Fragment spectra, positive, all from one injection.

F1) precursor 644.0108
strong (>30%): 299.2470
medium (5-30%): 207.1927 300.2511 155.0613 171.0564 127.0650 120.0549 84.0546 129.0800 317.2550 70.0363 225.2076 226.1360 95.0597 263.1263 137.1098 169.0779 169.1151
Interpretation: No annotation. RT = 4.7 min

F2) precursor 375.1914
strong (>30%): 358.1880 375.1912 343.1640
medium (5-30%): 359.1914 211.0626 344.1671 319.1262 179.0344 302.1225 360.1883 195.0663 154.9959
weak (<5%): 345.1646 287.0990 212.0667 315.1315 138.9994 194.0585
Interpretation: Best ion formula, uncertain: C20H27N2O5+. Another ion of the same compound would help confirm this. RT = 4.6 min

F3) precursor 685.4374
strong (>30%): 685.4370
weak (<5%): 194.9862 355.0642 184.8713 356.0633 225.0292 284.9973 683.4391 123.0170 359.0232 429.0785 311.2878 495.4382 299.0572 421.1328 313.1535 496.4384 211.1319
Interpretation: Composition C42H63NaO4P+; not identified further. Another ion of the same compound would help confirm this. RT = 6.9 min

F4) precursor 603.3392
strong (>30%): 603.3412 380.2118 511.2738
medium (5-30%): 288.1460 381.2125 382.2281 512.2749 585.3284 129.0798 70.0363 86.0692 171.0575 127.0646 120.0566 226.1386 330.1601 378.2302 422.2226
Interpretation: Losses from the precursor: H2O to 585.3284. RT = 4.5 min

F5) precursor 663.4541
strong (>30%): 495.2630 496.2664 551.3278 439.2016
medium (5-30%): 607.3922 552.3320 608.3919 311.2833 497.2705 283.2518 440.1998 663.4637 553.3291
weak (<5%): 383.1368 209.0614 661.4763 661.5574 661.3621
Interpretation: Composition C42H64O4P+; not identified further. This scan alone may not settle the call. RT = 7.1 min

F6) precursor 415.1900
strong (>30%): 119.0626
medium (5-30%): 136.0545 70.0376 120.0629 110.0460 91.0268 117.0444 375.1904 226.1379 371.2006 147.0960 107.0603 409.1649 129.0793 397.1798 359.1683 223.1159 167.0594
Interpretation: Fragments with one fitting formula: 117.0444 C7H5N2+, 107.0603 C6H7N2+. RT = 4.6 min

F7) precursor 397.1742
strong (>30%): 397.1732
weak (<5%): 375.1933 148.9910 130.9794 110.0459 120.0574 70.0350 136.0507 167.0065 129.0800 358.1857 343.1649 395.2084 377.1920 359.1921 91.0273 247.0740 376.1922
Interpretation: Best ion formula, uncertain: C20H26N2NaO5+. This scan alone may not settle the call. RT = 4.6 min

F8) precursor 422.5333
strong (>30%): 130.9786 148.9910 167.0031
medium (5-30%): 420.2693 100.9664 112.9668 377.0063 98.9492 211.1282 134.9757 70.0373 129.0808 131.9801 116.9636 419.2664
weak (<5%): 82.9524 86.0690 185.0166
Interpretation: Reads as inorganic or metal-containing ion. Confidence 0.80. RT = 4.8 min

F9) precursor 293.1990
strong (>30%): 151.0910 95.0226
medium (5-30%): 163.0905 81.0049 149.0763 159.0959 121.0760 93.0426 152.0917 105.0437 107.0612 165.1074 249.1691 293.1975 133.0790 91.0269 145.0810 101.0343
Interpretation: Fragments with one fitting formula: 121.0760 C7H9N2+. RT = 4.9 min

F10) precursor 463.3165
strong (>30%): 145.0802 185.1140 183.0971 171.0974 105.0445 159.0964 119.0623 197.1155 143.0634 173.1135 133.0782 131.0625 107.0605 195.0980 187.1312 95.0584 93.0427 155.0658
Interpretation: Fragments with one fitting formula: 107.0605 C6H7N2+, 105.0445 C6H5N2+. RT = 4.7 min

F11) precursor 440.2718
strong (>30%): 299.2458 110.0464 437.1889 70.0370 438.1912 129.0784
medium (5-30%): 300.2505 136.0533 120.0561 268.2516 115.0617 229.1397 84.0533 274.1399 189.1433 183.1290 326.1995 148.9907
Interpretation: Unassigned. RT = 4.7 min

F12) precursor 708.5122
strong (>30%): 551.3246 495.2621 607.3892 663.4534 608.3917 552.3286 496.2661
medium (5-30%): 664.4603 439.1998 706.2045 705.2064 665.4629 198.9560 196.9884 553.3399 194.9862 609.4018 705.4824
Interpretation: Losses from the precursor: C2H7N to 663.4534. Ranked ion formulas (unconfirmed): C37H76NO7P2+ 0.10. RT = 7.2 min

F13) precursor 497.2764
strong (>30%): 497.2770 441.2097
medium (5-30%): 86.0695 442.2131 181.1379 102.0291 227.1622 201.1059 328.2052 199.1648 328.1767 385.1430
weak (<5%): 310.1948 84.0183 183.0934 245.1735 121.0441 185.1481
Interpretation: Best ion formula, uncertain: C27H37N4O5+. This scan alone may not settle the call. RT = 5.8 min

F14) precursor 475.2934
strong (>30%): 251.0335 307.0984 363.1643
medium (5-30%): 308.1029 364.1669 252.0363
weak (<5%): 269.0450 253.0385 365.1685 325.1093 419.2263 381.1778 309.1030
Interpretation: Best ion formula, uncertain: C26H35N8O+. Another ion of the same compound would help confirm this. RT = 5.7 min

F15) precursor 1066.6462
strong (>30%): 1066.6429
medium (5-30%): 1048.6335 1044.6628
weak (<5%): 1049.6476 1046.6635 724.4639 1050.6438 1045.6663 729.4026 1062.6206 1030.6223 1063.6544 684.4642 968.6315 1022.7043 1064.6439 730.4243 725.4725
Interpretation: Losses from the precursor: H2O to 1048.6335, 2 H2O to 1030.6223. RT = 6.2 min

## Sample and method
Organism or sample type: Staphylococcus sp.
MS platform: impact HD
Run details: medium: TSB; extract: SPE HLB, 100% MeOH elution; setting: human skin isolate; material: culture extract of skin isolate
Title: Human Skin Microbiome Isolates
Accession: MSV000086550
